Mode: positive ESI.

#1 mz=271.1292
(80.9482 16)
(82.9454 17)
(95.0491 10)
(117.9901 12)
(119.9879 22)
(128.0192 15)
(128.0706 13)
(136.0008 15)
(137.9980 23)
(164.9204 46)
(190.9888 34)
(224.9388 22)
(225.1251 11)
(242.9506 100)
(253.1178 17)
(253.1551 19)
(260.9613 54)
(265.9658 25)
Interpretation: Tentative composition C12H19N2O5+. Another ion of the same compound would help confirm this. Much of the strong signal is not assigned to this ion. RT 0.9 min.

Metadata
Source given for the study: environmental samples
Mass spectrometer: Q Exactive
Study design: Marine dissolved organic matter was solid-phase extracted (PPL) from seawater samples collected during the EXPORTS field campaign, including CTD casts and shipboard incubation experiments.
Method: LC-MS/MS positive mode, Q Exactive
Setting: shipboard incubation experiment
Material: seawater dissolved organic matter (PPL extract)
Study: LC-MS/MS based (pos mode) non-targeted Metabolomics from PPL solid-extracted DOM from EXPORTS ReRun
Tags: dom, EXPORTS, Marine Metabolomics
